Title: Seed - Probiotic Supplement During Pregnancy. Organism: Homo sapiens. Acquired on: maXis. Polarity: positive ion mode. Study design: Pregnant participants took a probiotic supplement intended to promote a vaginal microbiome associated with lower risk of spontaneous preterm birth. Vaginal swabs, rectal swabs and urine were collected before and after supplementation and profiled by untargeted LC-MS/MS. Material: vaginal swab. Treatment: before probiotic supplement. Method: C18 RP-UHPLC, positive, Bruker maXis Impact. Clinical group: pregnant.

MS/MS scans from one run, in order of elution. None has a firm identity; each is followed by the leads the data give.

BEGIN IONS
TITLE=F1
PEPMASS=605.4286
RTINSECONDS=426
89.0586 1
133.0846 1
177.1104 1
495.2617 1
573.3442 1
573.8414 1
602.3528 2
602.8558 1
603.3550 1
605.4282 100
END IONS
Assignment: Tentative composition C32H61O10+. Another ion of the same compound would help confirm this.

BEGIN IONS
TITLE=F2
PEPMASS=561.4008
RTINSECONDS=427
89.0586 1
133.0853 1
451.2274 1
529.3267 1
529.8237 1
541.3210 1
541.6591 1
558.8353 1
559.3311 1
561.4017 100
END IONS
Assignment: Tentatively Octaethylene glycol monododecyl ether, CCCCCCCCCCCCOCCOCCOCCOCCOCCOCCOCCOCCO or a related isomer (C28H58O9, [M+Na]+).

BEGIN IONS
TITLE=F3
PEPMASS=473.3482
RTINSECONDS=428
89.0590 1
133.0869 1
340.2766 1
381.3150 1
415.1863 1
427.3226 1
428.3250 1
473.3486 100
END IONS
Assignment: Tentative composition C24H50NaO7+. This scan alone may not settle the call.

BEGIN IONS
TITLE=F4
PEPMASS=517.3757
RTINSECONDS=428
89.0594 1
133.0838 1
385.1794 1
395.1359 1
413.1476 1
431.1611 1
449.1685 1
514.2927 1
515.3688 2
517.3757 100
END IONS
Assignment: Tentative composition C26H54NaO8+. This scan alone may not settle the call.

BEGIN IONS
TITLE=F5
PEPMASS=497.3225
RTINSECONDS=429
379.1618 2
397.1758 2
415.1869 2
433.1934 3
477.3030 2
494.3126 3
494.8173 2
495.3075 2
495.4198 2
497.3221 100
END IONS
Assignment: No annotation.

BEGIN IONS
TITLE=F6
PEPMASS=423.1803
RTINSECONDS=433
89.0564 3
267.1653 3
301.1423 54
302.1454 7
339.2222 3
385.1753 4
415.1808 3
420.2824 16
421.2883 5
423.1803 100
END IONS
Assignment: Candidate ion formulas, none certain: C21H28KN4O3+ 0.71. The first would be C21H28N4O3 as [M+K]+.

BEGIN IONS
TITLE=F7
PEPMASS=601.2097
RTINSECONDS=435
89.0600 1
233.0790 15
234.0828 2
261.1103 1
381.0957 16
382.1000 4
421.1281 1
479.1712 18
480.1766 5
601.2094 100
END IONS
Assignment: Fragments with one fitting formula: 89.0600 C4H9O2+. Candidate ion formulas, none certain: C22H37N2O17+ 0.13.

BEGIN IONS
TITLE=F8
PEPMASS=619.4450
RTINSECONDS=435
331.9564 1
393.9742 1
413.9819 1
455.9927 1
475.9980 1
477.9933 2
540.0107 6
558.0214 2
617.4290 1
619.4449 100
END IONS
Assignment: Tentative composition C31H64NaO10+. Another ion of the same compound would help confirm this.

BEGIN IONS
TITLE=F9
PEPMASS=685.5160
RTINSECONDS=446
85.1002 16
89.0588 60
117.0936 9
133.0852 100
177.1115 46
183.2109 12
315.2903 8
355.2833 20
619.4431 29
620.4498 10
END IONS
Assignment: Ion C35H73O12+, likely [M+H]+ of C35H72O12; structure open. Likely class: Organooxygen compounds. Confidence 0.88.
Annotated peaks: 619.4431 = C33H63O10+ (loss of C2H10O2) | 355.2833 = C21H39O4+ | 315.2903 = C19H39O3+ | 183.2109 = C13H27+ | 177.1115 = C8H17O4+ | 133.0852 = C6H13O3+ | 89.0588 = C4H9O2+ | 85.1002 = C6H13+
Ranked candidates for C35H72O12 [M+H]+: CCCCCCCCCCCCCOCCOCCOCCOCCOCCOCCOCCOCCOCCOCCOCCO (0.42) | CC(C)CCCCCCCCCCOCCOCCOCCOCCOCCOCCOCCOCCOCCOCCOCCO (0.05) | something else (0.53)

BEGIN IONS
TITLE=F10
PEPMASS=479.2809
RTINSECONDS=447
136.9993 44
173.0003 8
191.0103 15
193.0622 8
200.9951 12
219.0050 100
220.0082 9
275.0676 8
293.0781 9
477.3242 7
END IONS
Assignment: Candidate ion formulas, none certain: C23H44O8P+ 0.16.

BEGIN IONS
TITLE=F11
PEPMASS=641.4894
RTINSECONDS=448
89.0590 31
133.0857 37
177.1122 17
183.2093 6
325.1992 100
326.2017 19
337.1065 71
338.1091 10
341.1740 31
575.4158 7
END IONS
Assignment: Ion C33H69O11+, likely [M+H]+ of C33H68O11; structure open. Likely class: Organooxygen compounds. This scan alone may not settle the call. Confidence 0.82.
Annotated peaks: 575.4158 = C31H59O9+ (loss of C2H10O2) | 183.2093 = C13H27+ | 177.1122 = C8H17O4+ | 133.0857 = C6H13O3+ | 89.0590 = C4H9O2+
Ranked candidates for C33H68O11 [M+H]+: C13-Alcohol-10-ethoxylate, CCCCCCCCCCCCCOCCOCCOCCOCCOCCOCCOCCOCCOCCOCCO (0.27) | something else (0.73)

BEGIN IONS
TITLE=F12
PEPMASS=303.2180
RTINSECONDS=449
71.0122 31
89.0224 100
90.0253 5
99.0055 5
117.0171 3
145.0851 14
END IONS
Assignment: Tentatively dibutyl 2-butoxybutanedioate, CCCCOC(=O)CC(OCCCC)C(=O)OCCCC (C16H30O5, [M+H]+). Confidence 0.58.
Annotated peaks: 145.0851 = C7H13O3+ (loss of C9H18O2) | 89.0224 = C3H5O3+ | 71.0122 = C3H3O2+
Ranked candidates for C16H30O5 [M+H]+: dibutyl 2-butoxybutanedioate, CCCCOC(=O)CC(OCCCC)C(=O)OCCCC (0.58) | bis(2-methylpropyl) 2-(2-methylpropoxy)butanedioate, CC(C)COC(=O)CC(OCC(C)C)C(=O)OCC(C)C (0.09) | something else (0.33)

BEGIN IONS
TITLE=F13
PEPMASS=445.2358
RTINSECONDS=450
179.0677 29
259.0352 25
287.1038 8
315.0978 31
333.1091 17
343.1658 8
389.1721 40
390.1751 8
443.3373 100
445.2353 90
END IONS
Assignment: Ion C20H39NaO7P+, likely [M+Na]+ of C20H39O7P; structure open. This scan alone may not settle the call. Confidence 0.83.
Annotated peaks: 445.2353 = precursor | 389.1721 = C16H31NaO7P+ (loss of C4H8) | 333.1091 = C12H23NaO7P+ (loss of C8H16) | 315.0978 = C12H21NaO6P+ (loss of C8H18O) | 287.1038 = C11H21NaO5P+ (loss of C9H18O2) | 259.0352 = C8H13NaO6P+ (loss of C12H26O) | 179.0677 = C8H12NaO3+
Ranked candidates for C20H39O7P [M+Na]+: dibutyl 2-dibutoxyphosphorylbutanedioate, CCCCOC(=O)CC(C(=O)OCCCC)P(=O)(OCCCC)OCCCC (0.43) | CC(C)COC(=O)CC(C(=O)OCC(C)C)P(=O)(OCC(C)C)OCC(C)C (in silico) (0.05) | something else (0.52)

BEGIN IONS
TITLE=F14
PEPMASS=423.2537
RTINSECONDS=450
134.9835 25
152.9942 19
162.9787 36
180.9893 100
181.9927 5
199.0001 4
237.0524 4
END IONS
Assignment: Tentatively dibutyl 2-dibutoxyphosphorylbutanedioate, CCCCOC(=O)CC(C(=O)OCCCC)P(=O)(OCCCC)OCCCC (C20H39O7P, [M+H]+). Likely class: Organic phosphonic acids and derivatives. Confidence 0.64.
Annotated peaks: 237.0524 = C8H14O6P+ (loss of C12H26O) | 180.9893 = C4H6O6P+ | 162.9787 = C4H4O5P+ | 152.9942 = C3H6O5P+ | 134.9835 = C3H4O4P+
Ranked candidates for C20H39O7P [M+H]+: dibutyl 2-dibutoxyphosphorylbutanedioate, CCCCOC(=O)CC(C(=O)OCCCC)P(=O)(OCCCC)OCCCC (0.64) | something else (0.36)

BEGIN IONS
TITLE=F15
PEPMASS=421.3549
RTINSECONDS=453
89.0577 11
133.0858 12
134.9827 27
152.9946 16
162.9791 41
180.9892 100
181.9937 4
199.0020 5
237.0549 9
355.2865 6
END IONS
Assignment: Tentative composition C23H49O6+. Some main peaks are unassigned, so the spectrum may be mixed.

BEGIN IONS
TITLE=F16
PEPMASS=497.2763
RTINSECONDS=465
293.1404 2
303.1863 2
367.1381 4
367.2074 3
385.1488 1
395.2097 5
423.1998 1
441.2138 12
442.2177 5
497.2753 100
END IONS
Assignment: Tentative composition C28H42NaO4S+. This scan alone may not settle the call.

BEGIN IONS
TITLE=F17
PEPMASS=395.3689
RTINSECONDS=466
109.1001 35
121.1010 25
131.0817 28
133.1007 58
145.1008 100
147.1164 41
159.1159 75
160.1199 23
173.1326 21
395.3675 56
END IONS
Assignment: Tentative composition C29H47+. Likely class: Steroids and steroid derivatives. Confidence 0.88.
Annotated peaks: 395.3675 = precursor | 173.1326 = C13H17+ | 159.1159 = C12H15+ | 147.1164 = C11H15+ | 145.1008 = C11H13+ | 133.1007 = C10H13+ | 121.1010 = C9H13+ | 109.1001 = C8H13+
Ranked candidates: Ikshusterol, CCC(CCC(C)C1CCC2C3C(O)C=C4CC(O)CCC4(C)C3CCC12C)C(C)C as [M+H-2H2O]+ (0.19) | Stigmast-4-ene-3,6-diol, CCC(CCC(C)C1CCC2C3CC(O)C4=CC(O)CCC4(C)C3CCC12C)C(C)C as [M+H-2H2O]+ (0.04) | CCC(CCC(C)C1CCC2C3C=CC4=CC=CCC4(C)C3CCC12C)C(C)C as [M+H]+ (0.04) | something else (0.73)

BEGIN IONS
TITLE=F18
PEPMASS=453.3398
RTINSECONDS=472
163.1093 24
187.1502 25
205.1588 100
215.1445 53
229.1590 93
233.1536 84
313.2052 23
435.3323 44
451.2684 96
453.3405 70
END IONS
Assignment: The ion is C30H45O3+. This scan alone may not settle the call. Confidence 0.97.
Annotated peaks: 453.3405 = precursor | 233.1536 = C15H21O2+ | 229.1590 = C16H21O+ | 215.1445 = C15H19O+ | 205.1588 = C14H21O+ | 187.1502 = C14H19+

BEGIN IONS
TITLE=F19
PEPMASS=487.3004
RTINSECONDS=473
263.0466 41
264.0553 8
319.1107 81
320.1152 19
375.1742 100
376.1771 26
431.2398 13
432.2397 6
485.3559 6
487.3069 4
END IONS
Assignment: Tentatively CC(C)(C)c1cc2c(c(C(C)(C)C)c1)OP(=O)(O)Oc1c(cc(C(C)(C)C)cc1C(C)(C)C)C2 (C29H43O4P, [M+H]+). Likely class: Organic phosphoric acids and derivatives. Confidence 0.58.
Annotated peaks: 431.2398 = C25H36O4P+ (loss of C4H8) | 375.1742 = C21H28O4P+ (loss of C8H16) | 319.1107 = C17H20O4P+ (loss of C12H24)
Ranked candidates for C29H43O4P [M+H]+: CC(C)(C)c1cc2c(c(C(C)(C)C)c1)OP(=O)(O)Oc1c(cc(C(C)(C)C)cc1C(C)(C)C)C2 (0.58) | something else (0.42)

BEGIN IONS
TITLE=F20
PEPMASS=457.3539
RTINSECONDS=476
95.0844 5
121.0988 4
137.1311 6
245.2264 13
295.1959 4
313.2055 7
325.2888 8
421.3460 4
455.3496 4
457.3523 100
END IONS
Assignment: Tentative composition C30H47O3+. What was isolated is the M+2 isotope of that ion. Confidence 0.52.

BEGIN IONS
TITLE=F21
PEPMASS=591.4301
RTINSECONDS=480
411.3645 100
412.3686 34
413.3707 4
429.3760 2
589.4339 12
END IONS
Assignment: Ion C35H59O7+, likely [M+H]+ of C35H58O7; structure open. This scan alone may not settle the call. Confidence 0.72.
Annotated peaks: 411.3645 = C29H47O+ (loss of C6H12O6)
Ranked candidates for C35H58O7 [M+H]+: CCC(CCC(C)C1CCC2C3C(=O)C=C4CC(OC5OC(CO)C(O)C(O)C5O)CCC4(C)C3CCC12C)C(C)C (0.12) | something else (0.88)

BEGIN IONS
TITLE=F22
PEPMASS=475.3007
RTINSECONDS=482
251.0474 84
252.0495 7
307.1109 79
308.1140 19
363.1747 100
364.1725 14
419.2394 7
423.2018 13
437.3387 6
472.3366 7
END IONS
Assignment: Ion C28H44O4P+, likely [M+H]+ of C28H43O4P; structure open. Likely class: Organic phosphoric acids and derivatives. Confidence 0.88.
Annotated peaks: 419.2394 = C24H36O4P+ (loss of C4H8) | 363.1747 = C20H28O4P+ (loss of C8H16) | 307.1109 = C16H20O4P+ (loss of C12H24)
Ranked candidates for C28H43O4P [M+H]+: bis(2,4-ditert-butylphenyl) hydrogen phosphate, CC(C)(C)c1ccc(OP(=O)(O)Oc2ccc(C(C)(C)C)cc2C(C)(C)C)c(C(C)(C)C)c1 (0.30) | bis(2,6-ditert-butylphenyl) hydrogen phosphate, CC(C)(C)c1cccc(C(C)(C)C)c1OP(=O)(O)Oc1c(C(C)(C)C)cccc1C(C)(C)C (0.07) | CC(C)(C)CC(C)(C)c1ccc(OP(=O)(O)Oc2ccc(C(C)(C)CC(C)(C)C)cc2)cc1 (0.04) | bis(3,5-ditert-butylphenyl) hydrogen phosphate, CC(C)(C)c1cc(OP(=O)(O)Oc2cc(C(C)(C)C)cc(C(C)(C)C)c2)cc(C(C)(C)C)c1 (0.03) | something else (0.56)

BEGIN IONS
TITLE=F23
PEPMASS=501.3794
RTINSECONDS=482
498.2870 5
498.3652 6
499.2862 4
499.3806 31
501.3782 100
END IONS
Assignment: Tentative composition C28H53O7+. Another ion of the same compound would help confirm this.

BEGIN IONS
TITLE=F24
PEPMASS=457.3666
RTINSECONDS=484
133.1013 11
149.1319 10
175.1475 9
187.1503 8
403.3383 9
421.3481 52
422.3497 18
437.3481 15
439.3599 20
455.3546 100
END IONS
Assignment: Tentative composition C30H49O3+. This scan alone may not settle the call.

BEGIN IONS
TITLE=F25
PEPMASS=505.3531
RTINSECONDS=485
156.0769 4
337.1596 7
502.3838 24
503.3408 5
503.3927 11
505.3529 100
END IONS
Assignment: Tentative composition C28H50NaO6+. Another ion of the same compound would help confirm this.

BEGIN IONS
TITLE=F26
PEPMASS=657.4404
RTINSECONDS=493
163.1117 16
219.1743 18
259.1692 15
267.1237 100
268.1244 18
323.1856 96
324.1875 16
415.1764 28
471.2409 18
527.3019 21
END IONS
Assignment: Tentatively CC(C)(C)c1cc(CCC(=O)OCC(CO)(CO)COC(=O)CCc2cc(C(C)(C)C)c(O)c(C(C)(C)C)c2)cc(C(C)(C)C)c1O (C39H60O8, [M+H]+). Likely class: Benzene and substituted derivatives. Confidence 0.65.
Annotated peaks: 527.3019 = C31H43O7+ (loss of C8H18O) | 471.2409 = C27H35O7+ (loss of C12H26O) | 415.1764 = C23H27O7+ | 323.1856 = C18H27O5+ | 267.1237 = C14H19O5+ | 259.1692 = C17H23O2+ | 219.1743 = C15H23O+ | 163.1117 = C11H15O+
Ranked candidates for C39H60O8 [M+H]+: CC(C)(C)c1cc(CCC(=O)OCC(CO)(CO)COC(=O)CCc2cc(C(C)(C)C)c(O)c(C(C)(C)C)c2)cc(C(C)(C)C)c1O (0.65) | CC(C)(C)c1cc(CCC(=O)OCC(C)(COC(=O)CCc2cc(C(C)(C)C)c(O)c(C(C)(C)C)c2)C(O)O)cc(C(C)(C)C)c1O (0.07) | something else (0.28)

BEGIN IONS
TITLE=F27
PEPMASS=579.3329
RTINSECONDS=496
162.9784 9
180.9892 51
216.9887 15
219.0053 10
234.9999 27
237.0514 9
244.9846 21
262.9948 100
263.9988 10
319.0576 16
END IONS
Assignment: Ion C28H52O10P+, likely [M+H]+ of C28H51O10P; structure open. This scan alone may not settle the call. Confidence 0.78.
Annotated peaks: 244.9846 = C8H6O7P+ | 237.0514 = C8H14O6P+ | 234.9999 = C7H8O7P+ | 219.0053 = C7H8O6P+ | 216.9887 = C7H6O6P+ | 180.9892 = C4H6O6P+ | 162.9784 = C4H4O5P+
Ranked candidates for C28H51O10P [M+H]+: CCCCOC(=O)CC(C(=O)OCCCC)P(=O)(OCCCC)C(CC(=O)OCCCC)C(=O)OCCCC (in silico) (0.13) | something else (0.87)

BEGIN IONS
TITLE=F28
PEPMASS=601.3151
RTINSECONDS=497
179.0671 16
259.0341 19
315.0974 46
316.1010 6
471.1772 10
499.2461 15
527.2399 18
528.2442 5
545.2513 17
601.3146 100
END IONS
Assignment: Ion C28H51NaO10P+, likely [M+Na]+ of C28H51O10P; structure open. This scan alone may not settle the call. Confidence 0.78.
Annotated peaks: 601.3146 = precursor | 545.2513 = C24H43NaO10P+ (loss of C4H8) | 527.2399 = C24H41NaO9P+ (loss of C4H10O) | 471.1772 = C20H33NaO9P+ (loss of C8H18O) | 179.0671 = C8H12NaO3+

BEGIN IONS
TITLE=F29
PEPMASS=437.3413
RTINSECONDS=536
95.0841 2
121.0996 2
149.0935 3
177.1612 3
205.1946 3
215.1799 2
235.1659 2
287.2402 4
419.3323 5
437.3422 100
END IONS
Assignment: Tentative composition C30H45O2+. Confidence 0.87.
Annotated peaks: 437.3422 = precursor | 419.3323 = C30H43O+ (loss of H2O) | 287.2402 = C20H31O+ (loss of C10H14O) | 215.1799 = C16H23+ | 205.1946 = C15H25+ | 121.0996 = C9H13+ | 95.0841 = C7H11+

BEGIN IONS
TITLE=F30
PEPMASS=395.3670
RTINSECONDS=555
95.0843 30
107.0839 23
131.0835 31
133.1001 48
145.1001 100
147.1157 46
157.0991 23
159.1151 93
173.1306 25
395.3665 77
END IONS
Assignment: Tentative composition C29H47+. Confidence 0.88.
Annotated peaks: 395.3665 = precursor | 147.1157 = C11H15+ | 145.1001 = C11H13+ | 133.1001 = C10H13+ | 107.0839 = C8H11+ | 95.0843 = C7H11+
Ranked candidates: Ikshusterol, CCC(CCC(C)C1CCC2C3C(O)C=C4CC(O)CCC4(C)C3CCC12C)C(C)C as [M+H-2H2O]+ (0.19) | Stigmast-4-ene-3,6-diol, CCC(CCC(C)C1CCC2C3CC(O)C4=CC(O)CCC4(C)C3CCC12C)C(C)C as [M+H-2H2O]+ (0.04) | CCC(CCC(C)C1CCC2C3C=CC4=CC=CCC4(C)C3CCC12C)C(C)C as [M+H]+ (0.04) | something else (0.73)

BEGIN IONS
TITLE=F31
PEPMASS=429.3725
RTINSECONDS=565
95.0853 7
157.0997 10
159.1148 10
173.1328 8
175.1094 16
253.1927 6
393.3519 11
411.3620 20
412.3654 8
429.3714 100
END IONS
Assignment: Tentatively CCC(CCC(C)C1CCC2C3C(=O)C=C4CC(O)CCC4(C)C3CCC12C)C(C)C or a related isomer (C29H48O2, [M+H]+). Likely class: Steroids and steroid derivatives. Confidence 0.50.
Annotated peaks: 429.3714 = precursor | 411.3620 = C29H47O+ (loss of H2O) | 393.3519 = C29H45+ (loss of 2 H2O) | 173.1328 = C13H17+ | 157.0997 = C12H13+ | 95.0853 = C7H11+
Ranked candidates for C29H48O2 [M+H]+: CCC(CCC(C)C1CCC2C3C(=O)C=C4CC(O)CCC4(C)C3CCC12C)C(C)C (0.24) | 6alpha-hydroxystigmast-4-en-3-one, CCC(CCC(C)C1CCC2C3CC(O)C4=CC(=O)CCC4(C)C3CCC12C)C(C)C (0.10) | CCC(CCC(C)C1CCC2C3C(C=O)=C4CC(O)CCC4(C)C3CCC12C)C(C)C (0.05) | something else (0.61)

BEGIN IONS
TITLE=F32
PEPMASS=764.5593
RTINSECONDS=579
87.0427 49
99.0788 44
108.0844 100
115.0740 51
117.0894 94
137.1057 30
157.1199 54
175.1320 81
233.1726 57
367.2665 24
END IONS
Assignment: Tentative composition C44H79NO7P+. This scan alone may not settle the call. Confidence 0.80.
Annotated peaks: 233.1726 = C12H25O4+ | 175.1320 = C9H19O3+ | 117.0894 = C6H13O2+ | 115.0740 = C6H11O2+ | 99.0788 = C6H11O+ | 87.0427 = C4H7O2+

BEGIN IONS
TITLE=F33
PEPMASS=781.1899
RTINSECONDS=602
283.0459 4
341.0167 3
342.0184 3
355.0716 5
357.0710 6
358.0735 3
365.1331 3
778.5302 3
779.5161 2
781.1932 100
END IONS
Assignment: Likely siloxane background ion. This scan alone may not settle the call. Confidence 0.89.

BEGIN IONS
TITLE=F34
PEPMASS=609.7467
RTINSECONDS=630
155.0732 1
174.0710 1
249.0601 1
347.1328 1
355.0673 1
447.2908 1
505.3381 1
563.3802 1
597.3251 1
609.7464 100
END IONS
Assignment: Likely siloxane background ion. This scan alone may not settle the call. Confidence 0.93.
